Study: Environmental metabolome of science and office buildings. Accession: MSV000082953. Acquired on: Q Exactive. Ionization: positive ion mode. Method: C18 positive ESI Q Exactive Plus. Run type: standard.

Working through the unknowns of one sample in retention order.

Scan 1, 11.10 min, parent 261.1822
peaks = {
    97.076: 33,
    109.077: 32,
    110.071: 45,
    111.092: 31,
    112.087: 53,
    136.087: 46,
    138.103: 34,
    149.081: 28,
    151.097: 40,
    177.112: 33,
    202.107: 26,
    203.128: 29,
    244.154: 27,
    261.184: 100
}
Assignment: Small ions: 149.081 C6H13O4+, 138.103 C7H12N3+, 136.087 C7H10N3+, 112.087 C5H10N3+, 111.092 C6H11N2+, 110.071 C5H8N3+, 97.076 C5H9N2+. Candidate ion formulas, none certain: C13H21N6+, score 0.25.

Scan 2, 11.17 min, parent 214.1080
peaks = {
    81.045: (12, "C4H5N2+"),
    88.076: 24,
    95.086: 10,
    122.071: (11, "C6H8N3+ (loss of C5H4N2)"),
    132.055: (23, "C7H6N3+ (loss of C4H6N2)"),
    146.071: (12, "C8H8N3+ (loss of C3H4N2)"),
    147.066: (9, "C7H7N4+ (loss of C4H5N)"),
    161.082: (8, "C8H9N4+ (loss of C3H3N)"),
    173.082: (53, "C9H9N4+ (loss of C2H3N)"),
    174.077: 15,
    174.089: (24, "C9H10N4+•"),
    187.097: 18,
    188.093: (15, "C9H10N5+ (loss of C2H2)"),
    214.108: (100, "precursor")
}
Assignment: Ion formula probably C11H12N5+. This spectrum alone may not be enough to confirm it. (p = 0.70)

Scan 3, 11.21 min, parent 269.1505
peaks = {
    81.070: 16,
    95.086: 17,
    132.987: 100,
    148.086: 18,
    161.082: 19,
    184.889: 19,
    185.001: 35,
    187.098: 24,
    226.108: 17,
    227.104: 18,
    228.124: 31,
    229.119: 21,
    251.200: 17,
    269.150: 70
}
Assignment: Precursor loses C3H6 to 227.104. Small ions: 148.086 C8H10N3+, 95.086 C7H11+, 81.070 C6H9+.

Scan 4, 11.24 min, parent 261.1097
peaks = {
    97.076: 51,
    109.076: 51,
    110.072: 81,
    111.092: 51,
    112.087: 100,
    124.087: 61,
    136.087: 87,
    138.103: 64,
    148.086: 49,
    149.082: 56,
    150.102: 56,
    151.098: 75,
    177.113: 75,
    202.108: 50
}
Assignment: Candidate ion formulas, none certain: C11H13N6O2+, score 0.55. Under C11H13N6O2+: peaks explained: 202.108 C10H12N5+, 151.098 C7H11N4+, 150.102 C8H12N3+, 149.082 C7H9N4+, 148.086 C8H10N3+, 136.087 C7H10N3+, 124.087 C6H10N3+, 112.087 C5H10N3+, 110.072 C5H8N3+, 109.076 C6H9N2+, 97.076 C5H9N2+.

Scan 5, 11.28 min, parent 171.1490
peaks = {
    55.055: (4, "C4H7+"),
    59.061: (4, "C2H7N2+"),
    69.070: (4, "C5H9+"),
    72.045: (45, "C3H6NO+ (loss of C6H13N)"),
    74.048: 4,
    83.086: (13, "C6H11+ (loss of C3H8N2O)"),
    86.097: (4, "C5H12N+ (loss of C4H7NO)"),
    89.071: (76, "C3H9N2O+ (loss of C6H10)"),
    111.092: (5, "C6H11N2+ (loss of C3H8O)"),
    113.107: (6, "C6H13N2+ (loss of C3H6O)"),
    124.087: 4,
    126.103: 5,
    154.134: 7,
    171.149: (100, "precursor")
}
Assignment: Likely formula C9H18N2O ([M+H]+, ion C9H19N2O+). (p = 0.87).
Structure candidates for C9H18N2O [M+H]+, most likely first: 3-Cyclohexyl-1,1-dimethylurea, CN(C)C(=O)NC1CCCCC1 (0.27) | other (0.73)

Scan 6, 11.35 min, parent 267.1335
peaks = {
    73.029: (38, "C3H5O2+"),
    81.045: (20, "C4H5N2+"),
    81.070: (24, "C6H9+"),
    89.060: (17, "C4H9O2+"),
    90.977: 21,
    95.086: (28, "C7H11+"),
    98.984: 47,
    133.086: (10, "C6H13O3+"),
    159.066: (15, "C7H11O4+"),
    226.111: 12,
    227.103: (19, "C10H15N2O4+ (loss of C3H4)"),
    240.124: (15, "C12H18NO4+ (loss of HCN)"),
    249.184: 10,
    267.136: (100, "precursor")
}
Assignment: Ion formula probably C13H19N2O4+. This spectrum alone may not be enough to confirm it. (p = 0.78).
Structure candidates for C13H18N2O4 [M+H]+, most likely first: 2-(4-aminobutanoylamino)-3-(4-hydroxyphenyl)propanoic acid, NCCCC(=O)NC(Cc1ccc(O)cc1)C(=O)O (0.25) | CC(CC(N)=O)NC(Cc1ccc(O)cc1)C(=O)O (0.03) | other (0.72)

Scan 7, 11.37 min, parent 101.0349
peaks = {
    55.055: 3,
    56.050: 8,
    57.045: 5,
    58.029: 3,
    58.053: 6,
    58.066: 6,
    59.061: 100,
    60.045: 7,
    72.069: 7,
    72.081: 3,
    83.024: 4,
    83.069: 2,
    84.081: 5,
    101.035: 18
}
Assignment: Likely formula C3H4N2O2 ([M+H]+, ion C3H5N2O2+). Some main peaks are unassigned, so the spectrum may be mixed.

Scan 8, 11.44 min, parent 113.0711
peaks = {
    54.035: (14, "C3H4N+ (loss of C2H5NO)"),
    68.050: 4,
    69.034: (4, "C4H5O+ (loss of CH4N2)"),
    70.029: (5, "C3H4NO+ (loss of C2H5N)"),
    70.066: (14, "C4H8N+ (loss of HNCO)"),
    71.061: (6, "C3H7N2+ (loss of C2H2O)"),
    72.081: 3,
    83.061: (100, "C4H7N2+ (loss of CH2O)"),
    84.064: 4,
    85.076: (4, "C4H9N2+ (loss of CO)"),
    95.061: (7, "C5H7N2+ (loss of H2O)"),
    96.081: 8,
    97.076: 4,
    113.071: (8, "precursor")
}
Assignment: Likely formula C5H8N2O ([M+H]+, ion C5H9N2O+). (p = 0.76)
